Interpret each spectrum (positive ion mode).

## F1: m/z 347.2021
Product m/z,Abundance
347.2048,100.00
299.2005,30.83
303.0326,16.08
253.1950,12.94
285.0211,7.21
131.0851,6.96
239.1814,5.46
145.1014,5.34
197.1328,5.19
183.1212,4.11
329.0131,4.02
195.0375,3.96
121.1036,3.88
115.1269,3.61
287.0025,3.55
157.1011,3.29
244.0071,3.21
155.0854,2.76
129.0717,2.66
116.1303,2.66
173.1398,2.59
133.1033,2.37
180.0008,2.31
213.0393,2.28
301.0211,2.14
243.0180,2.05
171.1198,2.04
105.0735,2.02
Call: Low-mass fragments fit 157.1011 C12H13+, 155.0854 C12H11+, 145.1014 C11H13+. Formula: undetermined. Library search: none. Retention time: 45 s.

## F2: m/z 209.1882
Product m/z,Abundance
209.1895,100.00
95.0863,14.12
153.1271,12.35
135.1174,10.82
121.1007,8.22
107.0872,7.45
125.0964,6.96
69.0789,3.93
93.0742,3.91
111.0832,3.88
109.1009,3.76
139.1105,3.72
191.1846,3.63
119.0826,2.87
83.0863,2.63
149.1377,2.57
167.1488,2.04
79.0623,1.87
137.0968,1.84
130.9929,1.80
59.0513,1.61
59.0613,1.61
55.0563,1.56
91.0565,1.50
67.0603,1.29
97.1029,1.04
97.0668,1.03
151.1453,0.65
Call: Low-mass fragments fit 135.1174 C10H15+, 109.1009 C8H13+. Formula: undetermined. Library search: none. Retention time: 50 s.

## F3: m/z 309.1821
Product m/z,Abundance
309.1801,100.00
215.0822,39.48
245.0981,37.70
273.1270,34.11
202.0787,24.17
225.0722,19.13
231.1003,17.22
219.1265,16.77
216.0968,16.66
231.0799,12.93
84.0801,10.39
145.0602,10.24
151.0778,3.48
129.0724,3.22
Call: Low-mass fragments fit 145.0602 C5H9N2O3+, 84.0801 C5H10N+. Possible markers: 84.0801 (lysine or pipecolate immonium). Formula: undetermined. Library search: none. Retention time: 53 s.

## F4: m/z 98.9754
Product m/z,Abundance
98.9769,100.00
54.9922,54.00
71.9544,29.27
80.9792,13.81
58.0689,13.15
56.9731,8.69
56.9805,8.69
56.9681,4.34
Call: Likely inorganic or metal-containing ion. Retention time: 67 s.

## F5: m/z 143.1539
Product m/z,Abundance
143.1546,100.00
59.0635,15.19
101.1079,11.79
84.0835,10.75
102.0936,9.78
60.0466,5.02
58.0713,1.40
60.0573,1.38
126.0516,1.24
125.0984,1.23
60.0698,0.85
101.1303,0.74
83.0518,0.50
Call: Best ion formula, uncertain: C8H19N2+. The call may need more than this one scan. Retention time: 68 s.

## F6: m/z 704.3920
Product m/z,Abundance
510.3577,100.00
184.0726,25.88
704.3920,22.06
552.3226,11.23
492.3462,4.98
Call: Formula candidates: C31H64NO12P2+, score 0.27. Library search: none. Retention time: 112 s.

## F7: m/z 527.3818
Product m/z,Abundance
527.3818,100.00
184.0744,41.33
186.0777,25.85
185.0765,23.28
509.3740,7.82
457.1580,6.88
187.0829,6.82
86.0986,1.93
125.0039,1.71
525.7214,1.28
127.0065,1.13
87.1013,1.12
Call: Formula candidates: C25H56N2O7P+, score 0.12. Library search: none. Retention time: 133 s.

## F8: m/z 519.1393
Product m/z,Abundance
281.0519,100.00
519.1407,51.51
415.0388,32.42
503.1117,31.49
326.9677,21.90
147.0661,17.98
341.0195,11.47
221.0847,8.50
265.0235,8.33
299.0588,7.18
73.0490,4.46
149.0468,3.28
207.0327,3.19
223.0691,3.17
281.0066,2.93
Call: Likely siloxane background ion. Retention time: 178 s.

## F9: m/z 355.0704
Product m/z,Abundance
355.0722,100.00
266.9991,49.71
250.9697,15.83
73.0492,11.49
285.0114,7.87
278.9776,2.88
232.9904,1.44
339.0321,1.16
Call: Likely siloxane background ion. Retention time: 181 s.

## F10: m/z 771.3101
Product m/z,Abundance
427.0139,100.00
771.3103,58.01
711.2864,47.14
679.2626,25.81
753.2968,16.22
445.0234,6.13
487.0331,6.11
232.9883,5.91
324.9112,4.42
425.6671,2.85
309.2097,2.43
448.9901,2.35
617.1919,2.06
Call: Mass differences fit H2O to 753.2968, C2H4O2 to 711.2864. Formula: undetermined. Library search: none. Retention time: 192 s.

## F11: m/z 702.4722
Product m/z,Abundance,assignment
702.4714,100.00,C37H69NO9P+ precursor
184.0737,12.72,C5H15NO4P+
124.9996,2.85,C2H6O4P+
217.0166,2.15,
339.3141,2.01,
371.1041,1.40,
341.0273,1.35,
Call: Likely the lipid PS O-31:3 (C37H68NO9P, [M+H]+). Retention time: 194 s.

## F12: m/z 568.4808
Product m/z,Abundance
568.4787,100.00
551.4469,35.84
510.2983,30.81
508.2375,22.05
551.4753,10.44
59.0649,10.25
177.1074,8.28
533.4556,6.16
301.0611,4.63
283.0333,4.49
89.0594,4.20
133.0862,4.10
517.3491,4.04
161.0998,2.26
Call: Best ion formula, uncertain: C30H66NO8+. The call may need more than this one scan. Retention time: 206 s.

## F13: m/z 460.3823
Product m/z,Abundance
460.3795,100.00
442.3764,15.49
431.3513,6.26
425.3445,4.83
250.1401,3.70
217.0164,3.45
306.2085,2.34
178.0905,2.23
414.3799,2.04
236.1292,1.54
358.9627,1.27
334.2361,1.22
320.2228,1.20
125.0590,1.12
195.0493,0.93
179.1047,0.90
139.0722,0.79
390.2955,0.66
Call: Best ion formula, uncertain: C29H50NO3+. A better scan would help confirm this. Retention time: 208 s.

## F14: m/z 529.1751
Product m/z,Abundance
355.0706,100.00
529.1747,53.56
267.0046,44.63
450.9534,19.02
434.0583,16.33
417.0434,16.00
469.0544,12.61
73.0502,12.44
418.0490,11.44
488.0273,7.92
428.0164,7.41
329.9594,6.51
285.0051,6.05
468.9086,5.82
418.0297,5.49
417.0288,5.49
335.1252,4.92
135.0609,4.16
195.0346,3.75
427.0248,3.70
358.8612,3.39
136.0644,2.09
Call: Likely siloxane background ion. A better scan would help confirm this. Retention time: 209 s.

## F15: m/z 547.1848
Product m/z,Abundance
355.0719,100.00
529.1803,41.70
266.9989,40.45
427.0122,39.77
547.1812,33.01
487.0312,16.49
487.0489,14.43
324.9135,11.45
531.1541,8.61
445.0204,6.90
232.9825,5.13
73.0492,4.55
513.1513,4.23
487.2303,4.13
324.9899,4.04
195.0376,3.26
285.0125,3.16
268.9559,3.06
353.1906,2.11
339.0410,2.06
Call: Likely siloxane background ion. Retention time: 209 s.

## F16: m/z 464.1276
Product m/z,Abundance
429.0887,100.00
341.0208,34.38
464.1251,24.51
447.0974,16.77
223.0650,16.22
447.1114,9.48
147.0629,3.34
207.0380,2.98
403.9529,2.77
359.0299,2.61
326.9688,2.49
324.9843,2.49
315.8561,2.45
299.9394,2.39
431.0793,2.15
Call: Likely siloxane background ion. Retention time: 217 s.

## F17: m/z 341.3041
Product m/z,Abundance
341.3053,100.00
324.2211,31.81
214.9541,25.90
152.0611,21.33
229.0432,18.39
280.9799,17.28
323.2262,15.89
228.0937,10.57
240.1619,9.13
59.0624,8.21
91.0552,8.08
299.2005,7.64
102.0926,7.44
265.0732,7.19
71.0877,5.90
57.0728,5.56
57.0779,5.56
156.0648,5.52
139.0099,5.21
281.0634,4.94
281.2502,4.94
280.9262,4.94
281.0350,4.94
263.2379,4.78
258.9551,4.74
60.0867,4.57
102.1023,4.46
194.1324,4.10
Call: Low-mass fragments fit 102.1023 C4H12N3+, 102.0926 C5H12NO+, 91.0552 C7H7+. Possible markers: 91.0552 (benzyl or tropylium). Formula: undetermined. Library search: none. Retention time: 221 s.

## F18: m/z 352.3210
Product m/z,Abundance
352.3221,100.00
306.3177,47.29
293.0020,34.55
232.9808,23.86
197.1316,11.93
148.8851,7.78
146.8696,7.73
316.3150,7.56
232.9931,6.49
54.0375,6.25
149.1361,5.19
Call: Best ion formula, uncertain: C22H42NO2+. A better scan would help confirm this. Retention time: 225 s.

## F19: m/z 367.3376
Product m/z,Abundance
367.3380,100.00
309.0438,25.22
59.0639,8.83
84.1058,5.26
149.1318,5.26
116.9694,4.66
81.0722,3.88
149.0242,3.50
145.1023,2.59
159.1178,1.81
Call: Best ion formula, uncertain: C27H43+. Retention time: 226 s.

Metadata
Source: Rattus norvegicus
Study design: Plasma from obese breast cancer survivors in a clinical weight loss study (low carbohydrate or low fat diet) was profiled by LC-MS, alongside rat plasma and mammary fat pad tissue from a parallel weight loss model.
Material: plasma
Method: QTOF positive mode
Study: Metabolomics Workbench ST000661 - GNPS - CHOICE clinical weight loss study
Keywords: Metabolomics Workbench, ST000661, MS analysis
